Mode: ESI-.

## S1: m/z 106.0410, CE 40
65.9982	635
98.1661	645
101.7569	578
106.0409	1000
Composition C5H4N3-; not identified further. A better scan would help confirm this. Some main peaks are unassigned, so the spectrum may be mixed. The spectrum may be mixed. Elutes at 17.4 min.

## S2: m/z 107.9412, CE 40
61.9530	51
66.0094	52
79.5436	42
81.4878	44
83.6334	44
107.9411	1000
Best ion formula, uncertain: C2Cl2N-. A better scan would help confirm this. Elutes at 17.4 min.

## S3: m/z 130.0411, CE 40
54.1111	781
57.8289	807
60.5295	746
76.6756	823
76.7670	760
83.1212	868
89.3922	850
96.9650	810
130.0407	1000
Best ion formula, uncertain: C7H4N3-. A better scan would help confirm this. Some main peaks are unassigned, so the spectrum may be mixed. The spectrum may be mixed. Elutes at 17.5 min.

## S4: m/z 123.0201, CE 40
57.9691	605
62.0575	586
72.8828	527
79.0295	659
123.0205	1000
Best ion formula, uncertain: C5H3N2O2-. Some main peaks are unassigned, so the spectrum may be mixed. Elutes at 17.5 min.

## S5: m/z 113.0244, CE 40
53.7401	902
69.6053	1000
Best ion formula, uncertain: C5H5O3-. A better scan would help confirm this. Some main peaks are unassigned, so the spectrum may be mixed. The spectrum may be mixed. Elutes at 17.5 min.

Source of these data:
Source: Canis lupus familiaris
Mass spectrometer: Thermo Q Exactive Orbitrap
Study design: Serum metabolomes of diabetic dogs were compared with breed-matched healthy control dogs to test whether they resemble human type 1 diabetes. Untargeted LC-MS was run in positive and negative ion modes.
Material: serum
Run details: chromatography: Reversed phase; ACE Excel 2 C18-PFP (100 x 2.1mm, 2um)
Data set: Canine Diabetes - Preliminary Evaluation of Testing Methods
